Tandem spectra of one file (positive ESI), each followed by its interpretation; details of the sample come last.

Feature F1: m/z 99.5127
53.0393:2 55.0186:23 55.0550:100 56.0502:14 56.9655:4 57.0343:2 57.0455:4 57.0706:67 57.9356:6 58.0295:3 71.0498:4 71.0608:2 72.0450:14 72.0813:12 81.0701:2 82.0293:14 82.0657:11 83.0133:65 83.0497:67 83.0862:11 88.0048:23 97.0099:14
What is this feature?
No annotation. RT = 245 s

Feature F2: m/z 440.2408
60.0815:15[C3H10N+] 67.0548:3 71.0735:4 81.0703:5[C6H9+] 86.0969:45[C5H12N+] 95.0861:7[C7H11+] 98.9846:2 104.1074:100[C5H14NO+] 125.0000:21[C2H6O4P+] 184.0734:85[C5H15NO4P+] 422.2296:7[C19H37NO7P+ (H2O lost)] 440.2405:47[precursor]
Identity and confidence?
A weak lead: PC 11:0, C19H38NO8P, [M+H]+. (p = 0.95). RT = 244 s

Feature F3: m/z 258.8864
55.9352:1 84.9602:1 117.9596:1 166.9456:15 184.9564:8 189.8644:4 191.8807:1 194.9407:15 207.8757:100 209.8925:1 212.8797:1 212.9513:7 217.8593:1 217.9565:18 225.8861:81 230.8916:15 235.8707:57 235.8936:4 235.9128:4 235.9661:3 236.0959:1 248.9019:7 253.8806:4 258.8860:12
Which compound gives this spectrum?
Likely iron adduct ion: Fe2C4H5NO5+. (p = 0.76). RT = 243 s

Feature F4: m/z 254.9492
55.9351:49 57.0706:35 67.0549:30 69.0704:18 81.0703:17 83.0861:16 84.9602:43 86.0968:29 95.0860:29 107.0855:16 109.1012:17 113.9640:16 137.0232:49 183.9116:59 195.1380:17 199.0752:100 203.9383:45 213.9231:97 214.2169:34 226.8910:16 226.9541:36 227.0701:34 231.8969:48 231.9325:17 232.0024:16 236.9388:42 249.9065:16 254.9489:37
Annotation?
Likely iron adduct ion: FeC4H9NO6S+. This scan alone may not settle the call. (p = 0.75). RT = 253 s

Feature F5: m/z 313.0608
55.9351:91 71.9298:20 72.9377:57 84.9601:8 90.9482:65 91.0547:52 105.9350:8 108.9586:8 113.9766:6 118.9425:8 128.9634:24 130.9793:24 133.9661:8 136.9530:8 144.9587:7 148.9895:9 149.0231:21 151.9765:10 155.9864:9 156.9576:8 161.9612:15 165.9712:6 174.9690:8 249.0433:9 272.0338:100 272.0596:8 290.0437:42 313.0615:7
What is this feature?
Reads as inorganic or metal-containing ion. (p = 0.80). RT = 244 s

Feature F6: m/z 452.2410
58.0661:1 60.0815:15[C3H10N+] 67.0549:3 69.0706:1 71.0736:4 79.0548:2 81.0703:4 86.0969:47[C5H12N+] 93.0703:2 98.9845:3 104.1073:100[C5H14NO+] 107.0860:1 125.0000:24[C2H6O4P+] 184.0734:88[C5H15NO4P+] 434.2303:7[C20H37NO7P+ (H2O lost)] 452.2405:46[precursor]
What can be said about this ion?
Ion C20H39NO8P+, likely [M+H]+ of C20H38NO8P; structure open. (p = 0.85). RT = 253 s

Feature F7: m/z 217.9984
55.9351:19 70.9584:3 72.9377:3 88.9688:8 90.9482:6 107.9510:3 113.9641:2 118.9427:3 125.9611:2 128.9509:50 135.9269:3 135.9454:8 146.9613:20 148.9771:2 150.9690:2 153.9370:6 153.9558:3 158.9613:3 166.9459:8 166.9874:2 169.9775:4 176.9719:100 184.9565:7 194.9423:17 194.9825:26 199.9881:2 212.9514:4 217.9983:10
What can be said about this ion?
Reads as inorganic or metal-containing ion. (p = 0.80). RT = 245 s

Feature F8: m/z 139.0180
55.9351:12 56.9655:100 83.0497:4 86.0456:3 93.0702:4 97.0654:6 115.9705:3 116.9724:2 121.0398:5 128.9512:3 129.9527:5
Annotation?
Likely calcium adduct ion: CaC4H7N2O+. This scan alone may not settle the call. (p = 0.90). RT = 249 s

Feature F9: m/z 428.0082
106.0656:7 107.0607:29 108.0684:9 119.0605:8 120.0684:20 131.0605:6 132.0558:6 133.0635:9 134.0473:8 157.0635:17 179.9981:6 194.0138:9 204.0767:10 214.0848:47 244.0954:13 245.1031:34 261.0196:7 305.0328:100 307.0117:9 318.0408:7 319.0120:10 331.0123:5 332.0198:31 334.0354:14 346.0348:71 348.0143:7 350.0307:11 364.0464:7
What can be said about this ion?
By mass alone: 132.0558 C7H6N3+, 131.0605 C8H7N2+, 119.0605 C7H7N2+, 107.0607 C6H7N2+, 106.0656 C7H8N+. RT = 253 s

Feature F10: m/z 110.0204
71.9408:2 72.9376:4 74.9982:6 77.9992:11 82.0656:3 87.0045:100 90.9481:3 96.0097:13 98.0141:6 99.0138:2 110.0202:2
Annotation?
Likely magnesium adduct ion: MgC2H4N3O+. This scan alone may not settle the call. (p = 0.90). RT = 255 s

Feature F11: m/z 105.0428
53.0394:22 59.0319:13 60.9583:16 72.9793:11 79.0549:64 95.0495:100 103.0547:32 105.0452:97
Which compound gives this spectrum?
By mass alone: 53.0394 C4H5+. RT = 244 s

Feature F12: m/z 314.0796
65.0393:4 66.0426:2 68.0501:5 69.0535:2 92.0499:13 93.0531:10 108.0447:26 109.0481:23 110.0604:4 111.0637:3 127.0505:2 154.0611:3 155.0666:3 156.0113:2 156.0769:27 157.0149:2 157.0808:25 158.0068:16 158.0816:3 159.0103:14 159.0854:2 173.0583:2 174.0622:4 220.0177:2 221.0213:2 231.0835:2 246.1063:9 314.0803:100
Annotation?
By mass alone: 156.0769 C6H10N3O2+, 154.0611 C6H8N3O2+, 127.0505 C5H7N2O2+, 110.0604 C6H8NO+, 108.0447 C6H6NO+, 92.0499 C6H6N+, 68.0501 C4H6N+, 65.0393 C5H5+. RT = 254 s

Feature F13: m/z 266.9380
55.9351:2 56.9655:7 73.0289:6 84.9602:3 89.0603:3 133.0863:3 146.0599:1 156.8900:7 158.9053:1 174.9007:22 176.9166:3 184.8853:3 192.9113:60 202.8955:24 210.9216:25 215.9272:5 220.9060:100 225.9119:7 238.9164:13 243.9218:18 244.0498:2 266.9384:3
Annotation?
Reads as inorganic or metal-containing ion. (p = 0.80). RT = 246 s

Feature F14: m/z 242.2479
55.0549:2 55.9351:3 57.0706:11[C4H9+ (C11H23NO lost)] 60.0451:9[C2H6NO+ (C13H26 lost)] 67.0549:4[C5H7+ (C10H25NO lost)] 69.0704:5[C5H9+ (C10H23NO lost)] 71.0497:2 71.0861:5[C5H11+ (C10H21NO lost)] 74.0607:23[C3H8NO+ (C12H24 lost)] 81.0702:5[C6H9+ (C9H23NO lost)] 83.0860:2 84.9599:2 85.0652:2[C5H9O+ (C10H23N lost)] 85.1017:4[C6H13+ (C9H19NO lost)] 90.9478:4 95.0858:5[C7H11+ (C8H21NO lost)] 109.1015:3[C8H13+ (C7H19NO lost)] 113.0961:1 113.9641:2 118.9427:2 177.9557:4 183.1743:5[C12H23O+ (C3H9N lost)] 200.2379:4[C13H30N+ (C2H2O lost)] 200.9714:4 200.9918:1 208.8830:4 214.2166:43[C13H28NO+ (C2H4 lost)] 242.2475:100[precursor]
Annotation?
Ion C15H32NO+, likely [M+H]+ of C15H31NO; structure open. (p = 0.89). RT = 244 s

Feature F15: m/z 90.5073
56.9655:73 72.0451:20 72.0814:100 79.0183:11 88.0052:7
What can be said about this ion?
Unassigned. RT = 244 s

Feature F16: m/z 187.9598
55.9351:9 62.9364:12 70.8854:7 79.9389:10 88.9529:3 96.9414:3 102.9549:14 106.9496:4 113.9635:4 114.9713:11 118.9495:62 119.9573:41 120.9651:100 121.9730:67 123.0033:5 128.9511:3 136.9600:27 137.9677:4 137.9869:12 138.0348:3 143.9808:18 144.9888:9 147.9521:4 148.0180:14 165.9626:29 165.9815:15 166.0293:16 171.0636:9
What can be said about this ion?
Reads as inorganic or metal-containing ion. (p = 0.80). RT = 254 s

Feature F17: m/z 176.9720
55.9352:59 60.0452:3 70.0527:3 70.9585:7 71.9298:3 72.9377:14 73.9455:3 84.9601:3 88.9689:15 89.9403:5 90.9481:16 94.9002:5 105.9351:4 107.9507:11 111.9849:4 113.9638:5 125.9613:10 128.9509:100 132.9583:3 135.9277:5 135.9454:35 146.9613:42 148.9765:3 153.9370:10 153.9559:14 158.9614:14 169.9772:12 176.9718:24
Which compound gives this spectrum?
Reads as inorganic or metal-containing ion. (p = 0.80). RT = 253 s

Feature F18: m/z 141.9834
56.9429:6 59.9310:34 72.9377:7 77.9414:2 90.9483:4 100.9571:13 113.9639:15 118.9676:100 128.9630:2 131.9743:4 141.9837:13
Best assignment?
Reads as inorganic or metal-containing ion. (p = 0.80). RT = 251 s

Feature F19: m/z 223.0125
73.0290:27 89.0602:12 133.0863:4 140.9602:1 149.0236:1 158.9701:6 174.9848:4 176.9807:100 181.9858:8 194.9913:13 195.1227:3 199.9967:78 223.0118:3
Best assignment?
By mass alone: 73.0290 C3H5O2+. RT = 243 s

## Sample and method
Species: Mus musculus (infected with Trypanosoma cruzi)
Instrument: Q Exactive
Extract: methanol (100%)
Latitude and longitude as deposited: 35.19 N, 97.44 W
Material: blood plasma
Method: polar C18, positive mode, Q Exactive
Health: chronic Chagas disease
Treatment: untreated
Dataset: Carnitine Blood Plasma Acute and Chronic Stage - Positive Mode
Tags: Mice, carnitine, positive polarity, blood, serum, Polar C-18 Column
